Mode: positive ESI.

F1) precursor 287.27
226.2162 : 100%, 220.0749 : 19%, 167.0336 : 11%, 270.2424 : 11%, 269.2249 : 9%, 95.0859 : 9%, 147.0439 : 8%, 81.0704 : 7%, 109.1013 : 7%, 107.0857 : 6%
Low-mass fragments fit 109.1013 C8H13+, 95.0859 C7H11+, 81.0704 C6H9+. No confident formula. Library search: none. Retention time: 4.1 min.

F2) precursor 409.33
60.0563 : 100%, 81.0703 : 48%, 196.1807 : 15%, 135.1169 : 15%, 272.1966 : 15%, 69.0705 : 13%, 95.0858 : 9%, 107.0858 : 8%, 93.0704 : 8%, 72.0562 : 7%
Low-mass fragments fit 107.0858 C8H11+, 95.0858 C7H11+, 93.0704 C7H9+, 81.0703 C6H9+, 72.0562 C2H6N3+, 69.0705 C5H9+. No confident formula. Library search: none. Retention time: 4.2 min.

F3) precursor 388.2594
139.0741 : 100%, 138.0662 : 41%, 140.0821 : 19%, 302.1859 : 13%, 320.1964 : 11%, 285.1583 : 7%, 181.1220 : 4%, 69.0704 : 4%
Low-mass fragments fit 140.0821 C6H10N3O+, 138.0662 C6H8N3O+. No confident formula. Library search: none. Retention time: 4.3 min.

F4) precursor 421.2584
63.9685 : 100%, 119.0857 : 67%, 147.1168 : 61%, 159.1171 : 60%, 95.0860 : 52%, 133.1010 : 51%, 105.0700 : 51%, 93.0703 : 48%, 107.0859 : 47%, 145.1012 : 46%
Low-mass fragments fit 159.1171 C12H15+, 147.1168 C11H15+, 145.1012 C11H13+, 133.1010 C10H13+, 119.0857 C9H11+, 107.0859 C8H11+, 105.0700 C8H9+, 95.0860 C7H11+, 93.0703 C7H9+. No confident formula. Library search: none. Retention time: 4.4 min.

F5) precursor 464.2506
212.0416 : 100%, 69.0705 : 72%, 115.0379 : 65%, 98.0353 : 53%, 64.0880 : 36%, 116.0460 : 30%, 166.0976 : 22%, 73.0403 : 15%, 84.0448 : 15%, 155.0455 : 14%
Low-mass fragments fit 166.0976 C8H12N3O+, 155.0455 C6H7N2O3+, 98.0353 C3H4N3O+, 84.0448 C4H6NO+, 73.0403 C2H5N2O+, 69.0705 C5H9+. No confident formula. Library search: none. Retention time: 4.4 min.

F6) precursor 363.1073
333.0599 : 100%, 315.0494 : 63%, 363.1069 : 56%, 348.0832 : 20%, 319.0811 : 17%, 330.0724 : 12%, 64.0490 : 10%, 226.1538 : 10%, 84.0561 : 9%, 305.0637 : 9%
Low-mass fragments fit 84.0561 C3H6N3+. No confident formula. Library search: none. Retention time: 4.6 min.

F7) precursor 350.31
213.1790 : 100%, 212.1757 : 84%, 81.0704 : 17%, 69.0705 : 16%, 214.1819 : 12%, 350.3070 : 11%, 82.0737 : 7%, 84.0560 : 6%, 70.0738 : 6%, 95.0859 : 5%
Low-mass fragments fit 84.0560 C3H6N3+, 81.0704 C6H9+, 69.0705 C5H9+. No confident formula. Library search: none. Retention time: 4.6 min.

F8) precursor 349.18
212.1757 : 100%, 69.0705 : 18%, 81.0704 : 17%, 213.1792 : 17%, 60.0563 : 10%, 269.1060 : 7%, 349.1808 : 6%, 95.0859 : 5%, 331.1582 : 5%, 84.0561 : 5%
Low-mass fragments fit 95.0859 C7H11+, 81.0704 C6H9+, 69.0705 C5H9+. No confident formula. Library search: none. Retention time: 4.7 min.

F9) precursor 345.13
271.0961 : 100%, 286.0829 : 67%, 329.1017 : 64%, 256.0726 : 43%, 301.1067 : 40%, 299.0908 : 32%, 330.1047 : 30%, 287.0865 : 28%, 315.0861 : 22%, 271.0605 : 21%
No confident formula. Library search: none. Retention time: 4.7 min.

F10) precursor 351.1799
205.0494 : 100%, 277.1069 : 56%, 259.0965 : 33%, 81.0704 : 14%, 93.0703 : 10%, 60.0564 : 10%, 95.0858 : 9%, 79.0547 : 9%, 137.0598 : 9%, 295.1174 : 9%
Low-mass fragments fit 95.0858 C7H11+, 93.0703 C7H9+, 81.0704 C6H9+, 79.0547 C6H7+. No confident formula. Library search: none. Retention time: 4.8 min.

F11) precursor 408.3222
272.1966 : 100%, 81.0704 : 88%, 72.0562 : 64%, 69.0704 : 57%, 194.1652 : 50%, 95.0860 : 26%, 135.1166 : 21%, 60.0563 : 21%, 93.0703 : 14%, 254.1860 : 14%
Low-mass fragments fit 95.0860 C7H11+, 93.0703 C7H9+, 81.0704 C6H9+, 72.0562 C2H6N3+, 69.0704 C5H9+. No confident formula. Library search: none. Retention time: 4.8 min.

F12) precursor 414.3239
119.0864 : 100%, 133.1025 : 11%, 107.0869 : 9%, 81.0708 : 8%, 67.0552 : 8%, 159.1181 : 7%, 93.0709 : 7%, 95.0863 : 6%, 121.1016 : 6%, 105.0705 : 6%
Low-mass fragments fit 105.0705 C8H9+. No confident formula. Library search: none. Retention time: 5.0 min.

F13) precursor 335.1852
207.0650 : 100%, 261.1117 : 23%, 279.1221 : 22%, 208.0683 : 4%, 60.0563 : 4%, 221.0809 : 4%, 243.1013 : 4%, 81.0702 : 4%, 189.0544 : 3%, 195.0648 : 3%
No confident formula. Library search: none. Retention time: 5.5 min.

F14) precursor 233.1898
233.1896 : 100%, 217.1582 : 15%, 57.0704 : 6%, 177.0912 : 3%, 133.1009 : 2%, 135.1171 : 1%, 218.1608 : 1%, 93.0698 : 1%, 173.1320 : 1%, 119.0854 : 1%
Low-mass fragments fit 133.1009 C10H13+, 119.0854 C9H11+, 93.0698 C7H9+, 57.0704 C4H9+. No confident formula. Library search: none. Retention time: 5.9 min.

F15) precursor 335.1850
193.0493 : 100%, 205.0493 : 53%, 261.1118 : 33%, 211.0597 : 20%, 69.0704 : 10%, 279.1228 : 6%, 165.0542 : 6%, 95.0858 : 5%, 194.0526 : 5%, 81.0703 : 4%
Low-mass fragments fit 69.0704 C5H9+. No confident formula. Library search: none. Retention time: 6.3 min.

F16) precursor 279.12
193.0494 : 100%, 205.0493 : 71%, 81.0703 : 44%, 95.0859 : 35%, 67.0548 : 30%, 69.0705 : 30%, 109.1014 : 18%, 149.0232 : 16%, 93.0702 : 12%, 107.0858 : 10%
Low-mass fragments fit 109.1014 C8H13+, 107.0858 C8H11+, 95.0859 C7H11+, 93.0702 C7H9+, 81.0703 C6H9+, 69.0705 C5H9+, 67.0548 C5H7+. No confident formula. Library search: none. Retention time: 6.3 min.

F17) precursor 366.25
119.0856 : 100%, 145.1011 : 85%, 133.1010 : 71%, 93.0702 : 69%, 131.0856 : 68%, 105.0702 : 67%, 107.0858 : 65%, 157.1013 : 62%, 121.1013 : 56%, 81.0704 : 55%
Low-mass fragments fit 157.1013 C12H13+, 145.1011 C11H13+, 133.1010 C10H13+, 131.0856 C10H11+, 119.0856 C9H11+, 107.0858 C8H11+, 105.0702 C8H9+, 93.0702 C7H9+, 81.0704 C6H9+. No confident formula. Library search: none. Retention time: 6.4 min.

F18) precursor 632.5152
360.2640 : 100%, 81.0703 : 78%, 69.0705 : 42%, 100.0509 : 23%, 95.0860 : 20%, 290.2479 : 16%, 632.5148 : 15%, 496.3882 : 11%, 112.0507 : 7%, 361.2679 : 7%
Low-mass fragments fit 112.0507 C4H6N3O+, 100.0509 C3H6N3O+, 95.0860 C7H11+, 81.0703 C6H9+, 69.0705 C5H9+. No confident formula. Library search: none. Retention time: 6.5 min.

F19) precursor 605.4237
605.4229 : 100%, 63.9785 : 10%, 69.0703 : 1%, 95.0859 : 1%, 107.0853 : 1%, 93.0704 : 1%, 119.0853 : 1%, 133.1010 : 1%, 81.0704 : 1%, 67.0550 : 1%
Low-mass fragments fit 133.1010 C10H13+, 119.0853 C9H11+, 107.0853 C8H11+, 95.0859 C7H11+, 93.0704 C7H9+, 81.0704 C6H9+, 69.0703 C5H9+. No confident formula. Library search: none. Retention time: 6.6 min.

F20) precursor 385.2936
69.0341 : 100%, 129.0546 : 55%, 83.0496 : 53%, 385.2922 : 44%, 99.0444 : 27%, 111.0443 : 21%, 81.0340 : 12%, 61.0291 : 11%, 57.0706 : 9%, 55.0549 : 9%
Low-mass fragments fit 129.0546 C6H9O3+, 111.0443 C6H7O2+, 99.0444 C5H7O2+, 83.0496 C5H7O+, 81.0340 C5H5O+, 69.0341 C4H5O+, 61.0291 C2H5O2+, 55.0549 C4H7+. No confident formula. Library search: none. Retention time: 6.7 min.

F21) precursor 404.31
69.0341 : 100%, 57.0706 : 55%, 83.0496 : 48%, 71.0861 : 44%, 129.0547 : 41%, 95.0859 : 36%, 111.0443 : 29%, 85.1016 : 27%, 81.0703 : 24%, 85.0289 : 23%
Low-mass fragments fit 129.0547 C6H9O3+, 111.0443 C6H7O2+, 95.0859 C7H11+, 85.1016 C6H13+, 85.0289 C4H5O2+, 83.0496 C5H7O+, 81.0703 C6H9+, 71.0861 C5H11+, 69.0341 C4H5O+, 57.0706 C4H9+. No confident formula. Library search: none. Retention time: 6.7 min.

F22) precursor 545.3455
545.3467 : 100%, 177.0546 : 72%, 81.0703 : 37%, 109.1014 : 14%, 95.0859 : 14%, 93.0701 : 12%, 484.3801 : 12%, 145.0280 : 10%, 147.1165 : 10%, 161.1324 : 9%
Low-mass fragments fit 161.1324 C12H17+, 147.1165 C11H15+, 109.1014 C8H13+, 95.0859 C7H11+, 93.0701 C7H9+, 81.0703 C6H9+. No confident formula. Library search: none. Retention time: 7.2 min.

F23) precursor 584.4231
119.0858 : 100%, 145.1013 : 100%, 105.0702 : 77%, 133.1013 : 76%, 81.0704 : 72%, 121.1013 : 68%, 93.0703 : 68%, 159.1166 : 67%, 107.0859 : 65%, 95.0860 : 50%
Low-mass fragments fit 159.1166 C12H15+, 145.1013 C11H13+, 133.1013 C10H13+, 119.0858 C9H11+, 107.0859 C8H11+, 105.0702 C8H9+, 95.0860 C7H11+, 93.0703 C7H9+, 81.0704 C6H9+. No confident formula. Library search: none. Retention time: 7.2 min.

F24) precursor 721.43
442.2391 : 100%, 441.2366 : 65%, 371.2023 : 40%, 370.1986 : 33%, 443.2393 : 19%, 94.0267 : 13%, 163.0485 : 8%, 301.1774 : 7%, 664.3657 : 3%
Tentative composition C40H60N2NaO8+. The selected precursor is its M+2 isotope peak. Retention time: 7.3 min.

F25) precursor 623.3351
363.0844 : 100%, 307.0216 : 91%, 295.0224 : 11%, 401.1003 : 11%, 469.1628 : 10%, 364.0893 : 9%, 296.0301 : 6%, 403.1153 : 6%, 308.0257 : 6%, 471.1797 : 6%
No confident formula. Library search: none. Retention time: 7.4 min.

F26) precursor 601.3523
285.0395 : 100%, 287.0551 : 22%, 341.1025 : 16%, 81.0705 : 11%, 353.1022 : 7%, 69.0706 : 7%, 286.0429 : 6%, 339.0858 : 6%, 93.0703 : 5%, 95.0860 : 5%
Low-mass fragments fit 95.0860 C7H11+, 93.0703 C7H9+, 81.0705 C6H9+. No confident formula. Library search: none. Retention time: 7.5 min.

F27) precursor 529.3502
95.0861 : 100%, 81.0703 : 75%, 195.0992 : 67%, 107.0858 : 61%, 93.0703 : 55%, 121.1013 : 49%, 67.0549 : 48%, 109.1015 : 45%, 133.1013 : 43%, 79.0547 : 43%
Low-mass fragments fit 133.1013 C10H13+, 109.1015 C8H13+, 107.0858 C8H11+, 95.0861 C7H11+, 93.0703 C7H9+, 81.0703 C6H9+, 79.0547 C6H7+, 67.0549 C5H7+. No confident formula. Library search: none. Retention time: 7.6 min.

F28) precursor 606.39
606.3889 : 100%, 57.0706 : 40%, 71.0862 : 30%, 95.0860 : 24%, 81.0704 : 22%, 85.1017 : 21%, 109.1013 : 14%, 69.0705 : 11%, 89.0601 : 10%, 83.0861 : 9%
Low-mass fragments fit 109.1013 C8H13+, 95.0860 C7H11+, 89.0601 C4H9O2+, 85.1017 C6H13+, 83.0861 C6H11+, 81.0704 C6H9+, 71.0862 C5H11+, 69.0705 C5H9+. Often a marker: 89.0601 (polyethylene glycol unit); isomers are possible. No confident formula. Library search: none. Retention time: 8.0 min.

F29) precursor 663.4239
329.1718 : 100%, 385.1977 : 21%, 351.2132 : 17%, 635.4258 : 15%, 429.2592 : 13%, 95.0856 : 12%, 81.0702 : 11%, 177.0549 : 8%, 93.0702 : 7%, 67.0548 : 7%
Low-mass fragments fit 95.0856 C7H11+, 93.0702 C7H9+, 81.0702 C6H9+, 67.0548 C5H7+. No confident formula. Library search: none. Retention time: 8.0 min.

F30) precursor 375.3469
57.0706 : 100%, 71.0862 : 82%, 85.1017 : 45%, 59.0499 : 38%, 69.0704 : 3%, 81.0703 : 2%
Low-mass fragments fit 85.1017 C6H13+, 71.0862 C5H11+. No confident formula. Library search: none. Retention time: 8.1 min.

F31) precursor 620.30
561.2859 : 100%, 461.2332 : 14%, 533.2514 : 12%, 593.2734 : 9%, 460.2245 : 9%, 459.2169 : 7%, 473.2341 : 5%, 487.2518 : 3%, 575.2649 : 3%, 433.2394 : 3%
No confident formula. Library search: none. Retention time: 8.2 min.

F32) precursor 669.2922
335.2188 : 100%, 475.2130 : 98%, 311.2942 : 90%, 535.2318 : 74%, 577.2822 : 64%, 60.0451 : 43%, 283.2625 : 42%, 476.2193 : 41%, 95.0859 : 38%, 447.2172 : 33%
Low-mass fragments fit 95.0859 C7H11+. No confident formula. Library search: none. Retention time: 8.3 min.

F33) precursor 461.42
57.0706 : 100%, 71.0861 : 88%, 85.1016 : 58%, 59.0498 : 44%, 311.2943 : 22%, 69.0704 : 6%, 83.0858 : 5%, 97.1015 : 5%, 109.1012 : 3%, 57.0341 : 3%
Low-mass fragments fit 97.1015 C7H13+, 85.1016 C6H13+, 83.0858 C6H11+, 71.0861 C5H11+, 69.0704 C5H9+, 59.0498 C3H7O+, 57.0706 C4H9+. No confident formula. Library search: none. Retention time: 8.9 min.

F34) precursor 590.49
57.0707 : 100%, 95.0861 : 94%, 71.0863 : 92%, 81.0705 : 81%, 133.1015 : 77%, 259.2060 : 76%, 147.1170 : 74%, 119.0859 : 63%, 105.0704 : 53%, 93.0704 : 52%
Low-mass fragments fit 147.1170 C11H15+, 133.1015 C10H13+, 119.0859 C9H11+, 105.0704 C8H9+, 95.0861 C7H11+, 93.0704 C7H9+, 81.0705 C6H9+. No confident formula. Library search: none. Retention time: 8.9 min.

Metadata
Sample origin: Euphorbiaceae
Acquired on: Q-Exactive Plus
Preparation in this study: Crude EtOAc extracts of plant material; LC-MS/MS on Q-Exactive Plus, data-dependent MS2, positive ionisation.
Setting: New Caledonia
Material: plant crude extract
Method: Q-Exactive Plus, ddMS2, positive mode
Extract: ethyl acetate
Dataset: New Caledonian Euphorbiaceae part2
